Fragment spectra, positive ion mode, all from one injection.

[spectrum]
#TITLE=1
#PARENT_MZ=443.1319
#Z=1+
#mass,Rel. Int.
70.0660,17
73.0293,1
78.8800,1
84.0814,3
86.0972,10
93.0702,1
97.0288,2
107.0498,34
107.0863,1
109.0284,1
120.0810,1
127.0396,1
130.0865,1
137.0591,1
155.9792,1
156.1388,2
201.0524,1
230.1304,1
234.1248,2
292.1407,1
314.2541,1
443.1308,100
Low-mass fragments fit 156.1388 C9H18NO+, 107.0498 C7H7O+, 97.0288 C5H5O2+, 86.0972 C5H12N+, 84.0814 C5H10N+, 70.0660 C4H8N+. Commonly read as 86.0972 (leucine or isoleucine immonium), 70.0660 (proline immonium), though other structures fit. It comes off at 551 s.

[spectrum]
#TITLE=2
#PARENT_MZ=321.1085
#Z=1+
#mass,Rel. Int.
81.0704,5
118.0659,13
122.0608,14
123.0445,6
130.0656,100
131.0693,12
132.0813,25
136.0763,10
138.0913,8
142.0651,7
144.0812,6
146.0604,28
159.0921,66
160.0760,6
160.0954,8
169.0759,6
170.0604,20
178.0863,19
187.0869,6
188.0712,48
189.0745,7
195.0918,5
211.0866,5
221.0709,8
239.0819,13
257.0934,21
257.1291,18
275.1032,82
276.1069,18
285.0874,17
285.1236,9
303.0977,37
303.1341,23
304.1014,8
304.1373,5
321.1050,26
Tentatively O=C(CC(O)C(=O)O)NC(Cc1c[nH]c2ccccc12)C(=O)O or a related isomer (C15H16N2O6, [M+H]+). Likely class: Carboxylic acids and derivatives. It comes off at 551 s.
Peaks:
- 275.1032 = C14H15N2O4+ (CH2O2 lost)
- 257.0934 = C14H13N2O3+ (CH2O2 + H2O lost)
- 239.0819 = C14H11N2O2+ (CH6O4 lost)
- 188.0712 = C11H10NO2+
- 187.0869 = C11H11N2O+
- 178.0863 = C10H12NO2+
- 170.0604 = C11H8NO+
- 160.0760 = C10H10NO+
- 159.0921 = C10H11N2+
- 146.0604 = C9H8NO+
- 144.0812 = C10H10N+
- 142.0651 = C10H8N+
- 138.0913 = C8H12NO+
- 136.0763 = C8H10NO+
- 132.0813 = C9H10N+
- 130.0656 = C9H8N+
- 123.0445 = C7H7O2+
- 122.0608 = C7H8NO+
- 118.0659 = C8H8N+
- 81.0704 = C6H9+
Chance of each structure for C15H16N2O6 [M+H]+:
- O=C(O)CC(O)C(=O)NC(Cc1c[nH]c2ccccc12)C(=O)O (in silico), p=9%
- O=C(CC(O)C(=O)O)NC(Cc1c[nH]c2ccccc12)C(=O)O, p=9%
- not listed, p=82%

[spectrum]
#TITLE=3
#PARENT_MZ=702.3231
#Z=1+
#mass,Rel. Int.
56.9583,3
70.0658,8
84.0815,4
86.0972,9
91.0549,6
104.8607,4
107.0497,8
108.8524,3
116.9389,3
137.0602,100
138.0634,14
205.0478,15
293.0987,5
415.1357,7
Likely formula C31H49N7O9 ([M+K]+, ion C31H49KN7O9+). Another ion of the same compound would help confirm this. It comes off at 553 s.
Peaks:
- 415.1357 = C13H24KN6O7+
- 137.0602 = C8H9O2+
- 107.0497 = C7H7O+
- 91.0549 = C7H7+
- 86.0972 = C5H12N+
- 70.0658 = C4H8N+

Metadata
Organism: Cyrtopodium glutiniferum
Instrument: Q Exactive Plus
Preparation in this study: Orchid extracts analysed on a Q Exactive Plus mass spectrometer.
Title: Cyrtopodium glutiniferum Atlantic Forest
